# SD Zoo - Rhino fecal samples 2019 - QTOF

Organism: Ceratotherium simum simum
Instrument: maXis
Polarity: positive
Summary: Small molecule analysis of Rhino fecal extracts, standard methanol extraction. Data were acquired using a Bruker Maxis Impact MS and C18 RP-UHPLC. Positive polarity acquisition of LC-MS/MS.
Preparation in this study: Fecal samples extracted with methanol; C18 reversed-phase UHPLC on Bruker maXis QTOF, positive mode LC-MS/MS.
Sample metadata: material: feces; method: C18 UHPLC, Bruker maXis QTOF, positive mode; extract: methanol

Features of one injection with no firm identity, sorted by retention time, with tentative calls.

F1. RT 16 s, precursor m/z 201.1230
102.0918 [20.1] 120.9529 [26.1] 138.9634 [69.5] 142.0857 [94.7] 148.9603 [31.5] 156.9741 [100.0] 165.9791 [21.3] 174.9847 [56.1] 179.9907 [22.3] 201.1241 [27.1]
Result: Likely formula C9H16N2O3 ([M+H]+, ion C9H17N2O3+). Much of the strong signal is not assigned to this ion.

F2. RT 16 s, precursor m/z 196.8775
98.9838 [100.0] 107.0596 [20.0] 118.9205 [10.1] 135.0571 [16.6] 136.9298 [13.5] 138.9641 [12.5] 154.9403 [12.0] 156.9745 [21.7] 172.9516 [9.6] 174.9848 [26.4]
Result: No formula scored well. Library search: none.

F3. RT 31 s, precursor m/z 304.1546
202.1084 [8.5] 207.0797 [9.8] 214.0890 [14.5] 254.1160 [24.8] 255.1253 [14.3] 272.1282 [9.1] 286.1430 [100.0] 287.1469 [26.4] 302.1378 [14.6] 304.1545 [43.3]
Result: Likely formula C17H21NO4 ([M+H]+, ion C17H22NO4+).
Annotated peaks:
202.1084 = C9H16NO4+ (C8H6 lost)
207.0797 = C15H11O+ (C2H11NO3 lost)
254.1160 = C16H16NO2+ (CH6O2 lost)
255.1253 = C16H17NO2+•
272.1282 = C16H18NO3+ (CH4O lost)
286.1430 = C17H20NO3+ (H2O lost)
304.1545 = precursor
Chance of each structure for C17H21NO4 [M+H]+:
Hydromorphinol, CN1CCC23c4c5ccc(O)c4OC2C(O)CCC3(O)C1C5 (21%)
CN1CCC23CC(=O)CCC2(O)C1Cc1ccc(O)c(O)c13 (4%)
not listed (75%)

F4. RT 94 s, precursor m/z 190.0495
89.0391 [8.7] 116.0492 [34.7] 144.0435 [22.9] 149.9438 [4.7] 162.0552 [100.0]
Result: [M+H]+ of C10H7NO3; a weak lead is Kynurenic acid, O=C(O)c1cc(=O)c2ccccc2[nH]1 or something close to it. Class: Quinolines and derivatives.
Annotated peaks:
89.0391 = C7H5+ (C3H3NO3 lost)
116.0492 = C8H6N+ (C2H2O3 lost)
144.0435 = C9H6NO+ (CH2O2 lost)
162.0552 = C9H8NO2+ (CO lost)
Chance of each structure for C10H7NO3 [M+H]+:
Kynurenic acid, O=C(O)c1cc(=O)c2ccccc2[nH]1 (39%)
8-hydroxy-2-quinolinecarboxylic acid, O=C(O)c1ccc2cccc(O)c2n1 (5%)
not listed (56%)

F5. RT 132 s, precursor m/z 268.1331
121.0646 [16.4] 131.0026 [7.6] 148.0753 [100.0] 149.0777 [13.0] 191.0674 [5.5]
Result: Likely formula C17H17NO2 ([M+H]+, ion C17H18NO2+).
Annotated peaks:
121.0646 = C8H9O+ (C9H9NO lost)
148.0753 = C9H10NO+ (C8H8O lost)

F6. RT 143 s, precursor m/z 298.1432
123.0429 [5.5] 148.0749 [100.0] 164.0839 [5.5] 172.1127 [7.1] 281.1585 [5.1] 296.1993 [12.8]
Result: Tentative composition C18H20NO3+.
Annotated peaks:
123.0429 = C7H7O2+ (C11H13NO lost)
148.0749 = C9H10NO+ (C9H10O2 lost)
172.1127 = C12H14N+ (C6H6O3 lost)

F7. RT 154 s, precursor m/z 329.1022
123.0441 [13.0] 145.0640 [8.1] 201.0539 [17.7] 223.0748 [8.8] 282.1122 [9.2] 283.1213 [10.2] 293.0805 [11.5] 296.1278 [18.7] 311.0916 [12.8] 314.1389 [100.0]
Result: Likely formula C18H16O6 ([M+H]+, ion C18H17O6+). Much of the strong signal is not assigned to this ion.

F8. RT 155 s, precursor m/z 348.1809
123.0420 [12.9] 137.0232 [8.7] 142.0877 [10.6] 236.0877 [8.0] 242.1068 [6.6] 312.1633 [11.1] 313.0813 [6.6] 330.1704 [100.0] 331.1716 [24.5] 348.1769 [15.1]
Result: Tentative composition C19H26NO5+.
Annotated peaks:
137.0232 = C7H5O3+
330.1704 = C19H24NO4+ (H2O lost)
348.1769 = precursor

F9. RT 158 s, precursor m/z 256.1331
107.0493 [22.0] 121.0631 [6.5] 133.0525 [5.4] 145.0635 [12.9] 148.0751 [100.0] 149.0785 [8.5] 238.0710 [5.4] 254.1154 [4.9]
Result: [M+H]+ of C16H17NO2; a weak lead is Oc1cccc(CC2NCCc3cc(O)ccc32)c1 or something close to it.
Annotated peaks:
107.0493 = C7H7O+ (C9H11NO lost)
145.0635 = C10H9O+ (C6H9NO lost)
148.0751 = C9H10NO+ (C7H8O lost)
Chance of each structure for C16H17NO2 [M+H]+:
Oc1cccc(CC2NCCc3cc(O)ccc32)c1 (15%)
Oc1cccc(CC2NCCc3ccc(O)cc32)c1 (in silico) (6%)
not listed (79%)

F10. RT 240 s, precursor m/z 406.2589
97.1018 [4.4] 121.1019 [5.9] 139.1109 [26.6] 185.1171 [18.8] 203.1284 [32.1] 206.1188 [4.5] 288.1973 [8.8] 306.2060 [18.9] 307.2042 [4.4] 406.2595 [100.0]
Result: Tentative composition C23H36NO5+. This scan alone may not settle the call.
Annotated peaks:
97.1018 = C7H13+
121.1019 = C9H13+
139.1109 = C9H15O+
185.1171 = C10H17O3+
203.1284 = C10H19O4+
288.1973 = C18H26NO2+ (C5H10O3 lost)
306.2060 = C18H28NO3+ (C5H8O2 lost)
307.2042 = C22H27O+ (CH9NO4 lost)
406.2595 = precursor

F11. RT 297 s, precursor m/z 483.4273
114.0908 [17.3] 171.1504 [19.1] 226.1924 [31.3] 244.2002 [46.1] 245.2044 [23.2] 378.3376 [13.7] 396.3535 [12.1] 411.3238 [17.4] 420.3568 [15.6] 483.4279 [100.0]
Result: No formula scored well. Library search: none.

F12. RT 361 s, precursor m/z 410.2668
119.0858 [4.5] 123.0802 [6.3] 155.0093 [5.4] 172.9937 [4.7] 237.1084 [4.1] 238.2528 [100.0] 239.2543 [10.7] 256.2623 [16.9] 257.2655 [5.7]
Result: Likely formula C19H40NO6P ([M+H]+, ion C19H41NO6P+).
Annotated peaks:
119.0858 = C9H11+
123.0802 = C8H11O+
155.0093 = C3H8O5P+
238.2528 = C16H32N+ (C3H9O6P lost)
256.2623 = C16H34NO+ (C3H7O5P lost)

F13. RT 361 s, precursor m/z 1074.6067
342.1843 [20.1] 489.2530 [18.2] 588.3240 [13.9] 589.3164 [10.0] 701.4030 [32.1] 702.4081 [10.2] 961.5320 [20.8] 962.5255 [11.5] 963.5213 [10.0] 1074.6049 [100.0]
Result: [M+H]+ of C56H83N9O10S; a weak lead is CCC(C)C1N=C(O)C(CC(C)C)N=C(O)C(CC[S+](C)[O-])N=C(O)C(C(C)CC)N=C(O)C(C(C)C)N=C(O)C(Cc2ccccc2)N=C(O)C(Cc2ccccc2)N=C(O)C2CCCN2C(=O)C2CCCN2C1=O or something close to it. Class: Carboxylic acids and derivatives.
Chance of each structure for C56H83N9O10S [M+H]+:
CCC(C)C1N=C(O)C(CC(C)C)N=C(O)C(CC[S+](C)[O-])N=C(O)C(C(C)CC)N=C(O)C(C(C)C)N=C(O)C(Cc2ccccc2)N=C(O)C(Cc2ccccc2)N=C(O)C2CCCN2C(=O)C2CCCN2C1=O (66%)
not listed (34%)

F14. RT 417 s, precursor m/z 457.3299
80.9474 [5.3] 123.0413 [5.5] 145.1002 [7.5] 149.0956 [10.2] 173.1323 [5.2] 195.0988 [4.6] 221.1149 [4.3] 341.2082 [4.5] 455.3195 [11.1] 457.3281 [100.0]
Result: Tentative composition C29H45O4+. This scan alone may not settle the call.

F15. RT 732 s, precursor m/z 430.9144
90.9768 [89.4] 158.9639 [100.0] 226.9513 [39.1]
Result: Probably not a sample metabolite as such: salt cluster ion, C6H6O12Na7+.
